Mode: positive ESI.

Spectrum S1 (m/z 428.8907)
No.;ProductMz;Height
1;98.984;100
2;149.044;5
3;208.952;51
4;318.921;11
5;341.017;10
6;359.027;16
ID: Likely Tris(1,3-dichloro-2-propyl) phosphate, O=P(OC(CCl)CCl)(OC(CCl)CCl)OC(CCl)CCl or a close isomer (C9H15Cl6O4P, [M+H]+). Confidence 0.77. RT = 88 s.
Possible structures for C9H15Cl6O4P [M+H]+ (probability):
  Tris(1,3-dichloro-2-propyl) phosphate, O=P(OC(CCl)CCl)(OC(CCl)CCl)OC(CCl)CCl (40%)
  other (60%)

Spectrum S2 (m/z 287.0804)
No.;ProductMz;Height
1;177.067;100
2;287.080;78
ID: Ion formula probably C9H21O6P2+. Confidence 0.67. RT = 84 s.
Possible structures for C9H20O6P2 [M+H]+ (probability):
  CCC1(COP(C)(=O)OC)COP(C)(=O)OC1 (29%)
  other (71%)

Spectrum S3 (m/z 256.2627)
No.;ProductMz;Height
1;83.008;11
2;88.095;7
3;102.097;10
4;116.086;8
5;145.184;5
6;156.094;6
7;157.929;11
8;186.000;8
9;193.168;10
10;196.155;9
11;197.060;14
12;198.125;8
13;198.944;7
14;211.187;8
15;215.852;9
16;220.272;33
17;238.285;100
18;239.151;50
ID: Ion formula probably C16H34NO+. A better scan would help confirm this. RT = 70 s

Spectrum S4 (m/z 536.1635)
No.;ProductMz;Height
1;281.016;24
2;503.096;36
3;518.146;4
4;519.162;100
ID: Likely siloxane background ion. A better scan would help confirm this. Confidence 0.93. RT = 96 s

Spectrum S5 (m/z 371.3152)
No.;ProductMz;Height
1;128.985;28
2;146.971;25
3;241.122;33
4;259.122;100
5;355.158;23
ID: Ion formula probably C22H43O4+. A better scan would help confirm this. Much of the strong signal is not assigned to this ion. RT = 87 s

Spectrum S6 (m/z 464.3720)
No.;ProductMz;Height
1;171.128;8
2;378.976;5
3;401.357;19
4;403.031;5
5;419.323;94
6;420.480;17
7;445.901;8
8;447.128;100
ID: Ion formula C28H50NO4+; adduct and structure open. A better scan would help confirm this. Much of the strong signal is not assigned to this ion. RT = 101 s

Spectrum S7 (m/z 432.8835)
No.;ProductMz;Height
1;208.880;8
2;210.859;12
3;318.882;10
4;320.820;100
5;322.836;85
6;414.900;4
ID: Likely inorganic or metal-containing ion. Confidence 0.65. RT = 138 s

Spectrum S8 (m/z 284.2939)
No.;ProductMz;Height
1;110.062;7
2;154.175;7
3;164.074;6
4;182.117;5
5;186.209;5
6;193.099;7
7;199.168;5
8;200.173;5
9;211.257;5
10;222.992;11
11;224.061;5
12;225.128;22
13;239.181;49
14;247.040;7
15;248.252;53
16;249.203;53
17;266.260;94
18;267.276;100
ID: Ion formula probably C18H38NO+. RT = 134 s

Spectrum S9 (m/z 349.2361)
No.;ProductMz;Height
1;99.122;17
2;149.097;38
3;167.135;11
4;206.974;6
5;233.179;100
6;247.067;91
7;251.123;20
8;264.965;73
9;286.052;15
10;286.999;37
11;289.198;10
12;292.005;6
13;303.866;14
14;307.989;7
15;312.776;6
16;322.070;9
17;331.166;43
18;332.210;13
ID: Ion formula probably C21H33O4+. A better scan would help confirm this. Much of the strong signal is not assigned to this ion. RT = 128 s

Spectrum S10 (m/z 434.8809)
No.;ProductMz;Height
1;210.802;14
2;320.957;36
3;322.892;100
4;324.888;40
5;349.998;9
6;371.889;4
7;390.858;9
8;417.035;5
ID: Likely inorganic or metal-containing ion. Confidence 0.80. RT = 110 s

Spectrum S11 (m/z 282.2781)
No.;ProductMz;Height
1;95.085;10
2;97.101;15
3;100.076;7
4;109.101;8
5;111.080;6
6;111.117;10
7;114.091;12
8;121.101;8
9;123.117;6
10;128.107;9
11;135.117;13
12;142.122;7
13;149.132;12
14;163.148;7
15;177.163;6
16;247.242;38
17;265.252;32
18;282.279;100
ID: Neutral losses: NH3 to 265.252, H2O + NH3 to 247.242. Fragment formulas: 265.252 C18H33O+, 247.242 C18H31+, 135.117 C10H15+, 97.101 C7H13+. A weak lead: FA 18:1 amide, C18H35NO, [M+H]+. Confidence 0.53. RT = 130 s

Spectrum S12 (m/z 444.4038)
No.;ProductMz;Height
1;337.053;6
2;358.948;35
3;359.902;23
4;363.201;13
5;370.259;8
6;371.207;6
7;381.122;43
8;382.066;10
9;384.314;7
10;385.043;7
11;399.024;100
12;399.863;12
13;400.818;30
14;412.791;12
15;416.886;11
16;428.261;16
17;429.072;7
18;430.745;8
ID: Ion formula probably C26H54NO4+. A better scan would help confirm this. Much of the strong signal is not assigned to this ion. RT = 92 s

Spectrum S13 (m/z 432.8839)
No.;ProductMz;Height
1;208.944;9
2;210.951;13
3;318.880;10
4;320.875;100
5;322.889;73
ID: Likely inorganic or metal-containing ion. Confidence 0.65. RT = 73 s

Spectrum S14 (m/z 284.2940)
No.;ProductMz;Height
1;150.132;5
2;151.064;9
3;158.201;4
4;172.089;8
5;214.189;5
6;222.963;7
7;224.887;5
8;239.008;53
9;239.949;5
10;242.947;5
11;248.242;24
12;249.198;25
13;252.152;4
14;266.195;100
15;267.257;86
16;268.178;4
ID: Ion formula probably C18H38NO+. RT = 69 s

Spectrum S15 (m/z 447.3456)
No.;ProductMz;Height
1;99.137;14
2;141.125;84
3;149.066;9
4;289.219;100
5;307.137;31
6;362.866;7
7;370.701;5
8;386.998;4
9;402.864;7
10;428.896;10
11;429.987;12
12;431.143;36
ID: Ion formula probably C28H47O4+. A better scan would help confirm this. Much of the strong signal is not assigned to this ion. RT = 76 s

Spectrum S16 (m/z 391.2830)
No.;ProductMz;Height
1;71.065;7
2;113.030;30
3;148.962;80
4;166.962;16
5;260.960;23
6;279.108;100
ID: Ion formula probably C24H39O4+. A better scan would help confirm this. Much of the strong signal is not assigned to this ion. RT = 68 s

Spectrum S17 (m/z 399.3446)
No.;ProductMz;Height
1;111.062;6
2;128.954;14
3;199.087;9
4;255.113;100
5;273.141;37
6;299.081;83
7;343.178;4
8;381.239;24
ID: Ion formula C24H47O4+; adduct and structure open. A better scan would help confirm this. Much of the strong signal is not assigned to this ion. RT = 129 s

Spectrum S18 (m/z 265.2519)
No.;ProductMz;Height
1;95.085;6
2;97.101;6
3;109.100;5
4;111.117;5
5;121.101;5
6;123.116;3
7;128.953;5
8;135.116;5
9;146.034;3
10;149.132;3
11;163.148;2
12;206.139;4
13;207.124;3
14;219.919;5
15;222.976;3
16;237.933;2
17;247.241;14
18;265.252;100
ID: Neutral losses: H2O to 247.241. Ion formula C18H33O+; adduct and structure open. A better scan would help confirm this. Confidence 0.93. RT = 116 s

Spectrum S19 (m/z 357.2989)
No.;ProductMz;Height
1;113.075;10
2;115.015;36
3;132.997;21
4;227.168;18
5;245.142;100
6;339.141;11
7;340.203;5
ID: Ion formula C21H41O4+; adduct and structure open. A better scan would help confirm this. Much of the strong signal is not assigned to this ion. RT = 77 s

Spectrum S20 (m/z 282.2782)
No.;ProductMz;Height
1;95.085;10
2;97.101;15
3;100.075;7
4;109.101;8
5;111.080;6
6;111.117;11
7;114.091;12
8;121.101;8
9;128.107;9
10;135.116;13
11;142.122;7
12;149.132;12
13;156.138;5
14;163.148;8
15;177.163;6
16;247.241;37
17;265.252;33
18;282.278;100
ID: Neutral losses: NH3 to 265.252, H2O + NH3 to 247.241. Peaks explained: 265.252 C18H33O+, 247.241 C18H31+, 97.101 C7H13+. A weak lead: FA 18:1 amide, C18H35NO, [M+H]+. Confidence 0.50. RT = 65 s

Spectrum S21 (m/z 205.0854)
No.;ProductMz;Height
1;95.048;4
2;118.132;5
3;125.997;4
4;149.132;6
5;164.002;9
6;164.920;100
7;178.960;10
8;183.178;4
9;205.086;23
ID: Likely inorganic or metal-containing ion. A better scan would help confirm this. Confidence 0.78. RT = 125 s

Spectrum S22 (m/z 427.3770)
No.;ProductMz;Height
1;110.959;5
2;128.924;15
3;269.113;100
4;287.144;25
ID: Ion formula C26H51O4+; adduct and structure open. A better scan would help confirm this. Much of the strong signal is not assigned to this ion. RT = 79 s

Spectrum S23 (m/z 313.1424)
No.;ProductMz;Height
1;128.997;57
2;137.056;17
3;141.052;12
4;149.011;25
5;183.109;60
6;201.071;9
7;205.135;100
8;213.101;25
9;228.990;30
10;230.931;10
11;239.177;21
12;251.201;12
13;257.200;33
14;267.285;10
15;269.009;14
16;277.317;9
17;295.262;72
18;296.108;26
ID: Ion formula probably C19H21O4+. A better scan would help confirm this. RT = 116 s

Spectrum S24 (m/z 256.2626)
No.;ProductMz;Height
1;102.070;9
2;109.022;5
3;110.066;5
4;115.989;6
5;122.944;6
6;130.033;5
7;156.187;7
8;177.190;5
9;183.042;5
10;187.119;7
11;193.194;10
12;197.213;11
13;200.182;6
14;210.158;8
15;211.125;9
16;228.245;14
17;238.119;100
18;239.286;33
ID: Ion formula probably C16H34NO+. RT = 136 s

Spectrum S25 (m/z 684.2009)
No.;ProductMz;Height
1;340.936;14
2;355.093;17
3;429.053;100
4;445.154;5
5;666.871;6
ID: Likely siloxane background ion. A better scan would help confirm this. Confidence 0.93. RT = 107 s

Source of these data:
Organism or sample type: Mus musculus
Acquired on: LTQ Orbitrap Velos
Sample: material: brain cortex; extract: MPLEx chloroform/methanol, lipid phase; treatment: wild-type West Nile virus; method: LC-MS/MS lipidomics, positive mode, C18 150 mm; strain: C57BL/6J; time: 6 days
Study: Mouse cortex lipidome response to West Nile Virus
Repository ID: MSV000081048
